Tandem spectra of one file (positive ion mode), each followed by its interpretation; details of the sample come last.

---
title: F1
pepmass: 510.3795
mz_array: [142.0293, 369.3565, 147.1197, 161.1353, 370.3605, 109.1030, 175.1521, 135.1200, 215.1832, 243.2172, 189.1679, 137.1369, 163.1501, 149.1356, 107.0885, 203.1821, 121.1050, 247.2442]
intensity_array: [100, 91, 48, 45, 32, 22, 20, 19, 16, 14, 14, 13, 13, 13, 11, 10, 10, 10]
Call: Fragments with one fitting formula: 163.1501 C12H19+, 109.1030 C8H13+. Elutes at 659 s.

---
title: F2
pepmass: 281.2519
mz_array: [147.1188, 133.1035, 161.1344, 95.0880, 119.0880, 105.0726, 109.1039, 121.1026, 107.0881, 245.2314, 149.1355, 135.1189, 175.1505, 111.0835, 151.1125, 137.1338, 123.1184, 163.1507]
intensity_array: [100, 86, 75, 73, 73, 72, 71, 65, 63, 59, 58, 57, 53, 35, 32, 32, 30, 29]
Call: Neutral losses: 2 H2O to 245.2314. Fragments with one fitting formula: 163.1507 C12H19+, 137.1338 C10H17+, 135.1189 C10H15+, 123.1184 C9H15+, 121.1026 C9H13+. Elutes at 714 s.

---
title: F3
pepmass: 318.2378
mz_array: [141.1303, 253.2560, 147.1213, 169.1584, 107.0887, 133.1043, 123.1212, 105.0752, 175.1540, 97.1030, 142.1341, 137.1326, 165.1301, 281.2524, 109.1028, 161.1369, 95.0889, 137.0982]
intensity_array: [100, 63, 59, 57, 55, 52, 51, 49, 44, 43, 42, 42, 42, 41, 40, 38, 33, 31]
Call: Fragments with one fitting formula: 109.1028 C8H13+, 97.1030 C7H13+. Elutes at 660 s.

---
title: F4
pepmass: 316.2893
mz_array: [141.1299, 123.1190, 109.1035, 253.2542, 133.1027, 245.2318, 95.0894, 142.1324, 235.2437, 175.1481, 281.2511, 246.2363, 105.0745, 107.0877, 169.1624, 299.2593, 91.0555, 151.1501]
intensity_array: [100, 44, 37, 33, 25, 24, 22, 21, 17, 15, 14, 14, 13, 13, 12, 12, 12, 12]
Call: Tentative composition C18H38NO3+. A better scan would help confirm this. Elutes at 649 s.
Annotated peaks: 91.0555 C7H7+; 107.0877 C8H11+; 109.1035 C8H13+; 123.1190 C9H15+; 133.1027 C10H13+; 141.1299 C9H17O+; 151.1501 C11H19+; 235.2437 C17H31+; 253.2542 C17H33O+; 281.2511 C18H33O2+; 299.2593 C18H35O3+

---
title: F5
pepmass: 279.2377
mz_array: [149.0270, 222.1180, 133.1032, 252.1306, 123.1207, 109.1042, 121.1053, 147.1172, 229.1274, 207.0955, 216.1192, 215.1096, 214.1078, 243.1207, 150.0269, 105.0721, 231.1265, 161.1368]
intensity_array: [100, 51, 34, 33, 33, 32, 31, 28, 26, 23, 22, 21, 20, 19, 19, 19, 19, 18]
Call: No annotation. Elutes at 709 s.

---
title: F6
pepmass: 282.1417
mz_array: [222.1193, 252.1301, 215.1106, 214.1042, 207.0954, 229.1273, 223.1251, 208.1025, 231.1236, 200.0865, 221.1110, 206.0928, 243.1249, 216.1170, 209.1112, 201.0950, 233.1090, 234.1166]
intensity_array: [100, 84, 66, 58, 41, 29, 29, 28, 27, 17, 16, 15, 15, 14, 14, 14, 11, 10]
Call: Neutral losses: CH2O to 252.1301, C2H4O2 to 222.1193. Elutes at 694 s.

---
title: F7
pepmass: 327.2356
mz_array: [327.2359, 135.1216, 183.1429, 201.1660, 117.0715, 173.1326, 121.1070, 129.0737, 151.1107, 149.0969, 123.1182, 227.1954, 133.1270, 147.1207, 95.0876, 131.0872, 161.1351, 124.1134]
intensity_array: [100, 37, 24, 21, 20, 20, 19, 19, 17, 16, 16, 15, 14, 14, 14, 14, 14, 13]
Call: Tentative composition C22H31O2+. A better scan would help confirm this. Much of the strong signal is not assigned to this ion. Elutes at 706 s.

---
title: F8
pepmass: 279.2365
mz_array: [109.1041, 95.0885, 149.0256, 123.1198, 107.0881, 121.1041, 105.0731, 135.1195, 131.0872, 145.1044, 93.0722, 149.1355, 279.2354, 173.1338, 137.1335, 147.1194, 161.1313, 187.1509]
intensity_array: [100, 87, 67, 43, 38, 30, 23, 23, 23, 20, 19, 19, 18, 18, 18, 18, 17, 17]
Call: Fragments with one fitting formula: 93.0722 C7H9+. Elutes at 670 s.

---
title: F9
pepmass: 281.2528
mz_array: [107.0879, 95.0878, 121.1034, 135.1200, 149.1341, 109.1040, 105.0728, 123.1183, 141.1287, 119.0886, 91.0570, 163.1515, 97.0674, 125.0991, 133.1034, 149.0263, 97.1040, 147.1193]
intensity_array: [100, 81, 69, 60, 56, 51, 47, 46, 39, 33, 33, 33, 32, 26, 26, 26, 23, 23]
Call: Fragments with one fitting formula: 121.1034 C9H13+, 95.0878 C7H11+. Elutes at 642 s.

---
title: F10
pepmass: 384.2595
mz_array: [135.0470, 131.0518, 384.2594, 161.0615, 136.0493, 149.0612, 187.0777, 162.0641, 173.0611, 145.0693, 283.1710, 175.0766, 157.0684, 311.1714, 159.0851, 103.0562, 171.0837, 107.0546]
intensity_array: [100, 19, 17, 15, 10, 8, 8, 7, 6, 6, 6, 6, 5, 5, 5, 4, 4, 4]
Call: Ranked ion formulas (unconfirmed): C21H38NO3S+ 0.24. Elutes at 659 s.

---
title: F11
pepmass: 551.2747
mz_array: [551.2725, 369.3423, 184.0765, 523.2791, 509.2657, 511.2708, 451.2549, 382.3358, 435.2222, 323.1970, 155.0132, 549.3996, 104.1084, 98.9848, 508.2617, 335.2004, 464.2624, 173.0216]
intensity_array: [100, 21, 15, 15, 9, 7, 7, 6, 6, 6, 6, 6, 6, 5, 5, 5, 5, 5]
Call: Neutral losses: CO to 523.2791, C2H2O to 509.2657. Fragments with one fitting formula: 104.1084 C5H14NO+. Elutes at 686 s.

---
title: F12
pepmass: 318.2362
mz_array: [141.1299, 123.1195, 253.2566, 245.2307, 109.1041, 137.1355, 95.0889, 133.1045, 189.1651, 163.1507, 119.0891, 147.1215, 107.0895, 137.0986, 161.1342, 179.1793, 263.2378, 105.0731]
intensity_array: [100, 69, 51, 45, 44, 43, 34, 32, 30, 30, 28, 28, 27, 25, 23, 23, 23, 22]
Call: Fragments with one fitting formula: 141.1299 C9H17O+. Elutes at 657 s.

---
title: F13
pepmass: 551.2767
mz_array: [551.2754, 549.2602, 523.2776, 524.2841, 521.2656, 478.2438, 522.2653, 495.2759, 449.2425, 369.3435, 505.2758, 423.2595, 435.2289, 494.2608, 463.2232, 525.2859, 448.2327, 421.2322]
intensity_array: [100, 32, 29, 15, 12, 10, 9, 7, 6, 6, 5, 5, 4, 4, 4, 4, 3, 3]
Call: Neutral losses: CH2O to 521.2656, CH2O2 to 505.2758. Elutes at 699 s.

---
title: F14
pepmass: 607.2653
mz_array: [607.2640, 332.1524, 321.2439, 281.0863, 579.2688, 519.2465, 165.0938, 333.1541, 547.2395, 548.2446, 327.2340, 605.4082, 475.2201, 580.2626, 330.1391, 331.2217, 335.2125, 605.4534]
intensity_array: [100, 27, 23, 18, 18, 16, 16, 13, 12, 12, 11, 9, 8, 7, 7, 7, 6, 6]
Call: Neutral losses: CO to 579.2688, C5H8O4 to 475.2201. Elutes at 678 s.

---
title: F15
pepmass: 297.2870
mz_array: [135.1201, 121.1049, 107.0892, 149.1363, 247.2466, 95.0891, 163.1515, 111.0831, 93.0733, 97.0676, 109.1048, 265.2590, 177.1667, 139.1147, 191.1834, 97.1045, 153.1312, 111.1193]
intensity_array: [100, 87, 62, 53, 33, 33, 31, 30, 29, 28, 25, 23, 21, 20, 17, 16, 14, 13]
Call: Neutral losses: CH4O to 265.2590. Elutes at 718 s.

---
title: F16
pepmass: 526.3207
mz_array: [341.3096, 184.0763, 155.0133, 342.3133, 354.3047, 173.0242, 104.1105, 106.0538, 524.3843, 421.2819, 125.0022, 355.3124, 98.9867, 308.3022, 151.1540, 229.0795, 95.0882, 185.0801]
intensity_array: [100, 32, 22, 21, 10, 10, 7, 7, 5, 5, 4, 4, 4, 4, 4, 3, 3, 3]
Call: Tentatively the lipid LPS 18:0 (C24H48NO9P, [M+H]+). Elutes at 633 s.
Annotated peaks: 341.3096 C21H41O3+; 354.3047 C21H40NO3+

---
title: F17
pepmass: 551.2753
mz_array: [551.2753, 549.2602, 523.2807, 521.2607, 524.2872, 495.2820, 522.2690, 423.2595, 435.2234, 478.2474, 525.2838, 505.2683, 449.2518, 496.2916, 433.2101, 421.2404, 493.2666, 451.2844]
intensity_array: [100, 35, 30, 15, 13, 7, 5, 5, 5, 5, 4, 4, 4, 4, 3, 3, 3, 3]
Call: Neutral losses: CO to 523.2807, CH2O2 to 505.2683. Ranked ion formulas (unconfirmed): C31H39N2O7+ 0.28. Elutes at 698 s.

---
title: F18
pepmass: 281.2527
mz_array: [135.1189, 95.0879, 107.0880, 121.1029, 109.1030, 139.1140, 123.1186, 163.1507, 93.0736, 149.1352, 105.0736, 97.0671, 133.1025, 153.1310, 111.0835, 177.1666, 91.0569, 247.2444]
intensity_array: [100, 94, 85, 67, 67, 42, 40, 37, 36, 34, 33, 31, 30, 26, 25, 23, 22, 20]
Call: Fragments with one fitting formula: 163.1507 C12H19+, 139.1140 C9H15O+, 135.1189 C10H15+, 95.0879 C7H11+. Elutes at 641 s.

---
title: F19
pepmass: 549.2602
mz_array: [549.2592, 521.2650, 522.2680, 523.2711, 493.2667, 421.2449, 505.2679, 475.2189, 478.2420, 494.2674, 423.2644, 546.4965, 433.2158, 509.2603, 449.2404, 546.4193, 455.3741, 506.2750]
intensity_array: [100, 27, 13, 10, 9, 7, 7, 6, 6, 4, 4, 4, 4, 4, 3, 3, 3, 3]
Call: Neutral losses: CO to 521.2650, CO2 to 505.2679. Elutes at 694 s.

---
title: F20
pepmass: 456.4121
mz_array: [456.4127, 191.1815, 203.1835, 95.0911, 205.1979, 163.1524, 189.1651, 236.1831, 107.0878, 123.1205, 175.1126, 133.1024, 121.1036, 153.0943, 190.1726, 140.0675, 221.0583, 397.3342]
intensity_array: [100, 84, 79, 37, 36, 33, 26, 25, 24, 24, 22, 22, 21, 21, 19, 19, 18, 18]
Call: Fragments with one fitting formula: 121.1036 C9H13+, 107.0878 C8H11+. Elutes at 676 s.

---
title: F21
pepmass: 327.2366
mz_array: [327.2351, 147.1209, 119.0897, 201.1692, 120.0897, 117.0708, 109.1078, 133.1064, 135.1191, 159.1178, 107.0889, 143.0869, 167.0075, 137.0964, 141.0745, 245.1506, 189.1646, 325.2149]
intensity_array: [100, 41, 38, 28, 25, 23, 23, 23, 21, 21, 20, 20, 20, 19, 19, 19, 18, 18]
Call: Tentative composition C22H31O2+. A better scan would help confirm this. Much of the strong signal is not assigned to this ion. Elutes at 705 s.

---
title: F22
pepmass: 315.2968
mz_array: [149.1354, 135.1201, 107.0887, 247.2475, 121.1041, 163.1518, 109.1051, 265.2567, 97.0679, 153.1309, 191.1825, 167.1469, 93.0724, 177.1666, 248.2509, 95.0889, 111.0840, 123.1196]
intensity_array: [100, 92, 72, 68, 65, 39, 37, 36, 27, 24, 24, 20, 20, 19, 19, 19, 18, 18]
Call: No annotation. Elutes at 720 s.

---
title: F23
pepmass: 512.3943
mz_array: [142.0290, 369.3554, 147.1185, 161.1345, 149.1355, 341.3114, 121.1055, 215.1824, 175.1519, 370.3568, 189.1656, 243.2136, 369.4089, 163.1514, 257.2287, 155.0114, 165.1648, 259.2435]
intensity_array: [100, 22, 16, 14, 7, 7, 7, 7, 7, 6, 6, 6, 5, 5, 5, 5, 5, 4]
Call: Likely formula C29H54NO4P ([M+H]+, ion C29H55NO4P+). Class: Steroids and steroid derivatives. Elutes at 677 s.
Annotated peaks: 147.1185 C11H15+; 161.1345 C12H17+; 165.1648 C12H21+; 189.1656 C14H21+; 215.1824 C16H23+; 243.2136 C18H27+; 257.2287 C19H29+; 259.2435 C19H31+; 369.3554 C27H45+; 369.4089 C25H53O+
Structure candidates for C29H54NO4P [M+H]+, most likely first: 0.16 CC(C)CCCC(C)C1CCC2C3CCC4CC(OP(=O)(O)OCCN)CCC4(C)C3CCC12C (in silico); 0.84 not listed

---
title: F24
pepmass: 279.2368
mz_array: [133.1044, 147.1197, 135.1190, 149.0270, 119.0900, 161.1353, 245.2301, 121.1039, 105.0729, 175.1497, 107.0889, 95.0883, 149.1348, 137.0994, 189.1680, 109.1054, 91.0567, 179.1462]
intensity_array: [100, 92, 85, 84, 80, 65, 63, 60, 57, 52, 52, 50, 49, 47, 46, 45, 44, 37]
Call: Fragments with one fitting formula: 149.1348 C11H17+, 135.1190 C10H15+. Elutes at 711 s.

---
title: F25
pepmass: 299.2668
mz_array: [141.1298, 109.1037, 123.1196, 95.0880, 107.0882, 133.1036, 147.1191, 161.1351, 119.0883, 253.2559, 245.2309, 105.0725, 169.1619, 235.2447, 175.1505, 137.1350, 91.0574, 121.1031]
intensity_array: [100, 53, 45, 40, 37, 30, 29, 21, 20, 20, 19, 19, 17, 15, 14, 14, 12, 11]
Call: No confident match or formula. Elutes at 640 s.

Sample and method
Source: Homo sapiens
MS platform: maXis
Study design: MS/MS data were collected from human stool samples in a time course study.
Material: stool
Method: maXis instrument, MS/MS
Project: Human Stool Study from Human Stool
Keywords: Human, Time Course, Stool
Repository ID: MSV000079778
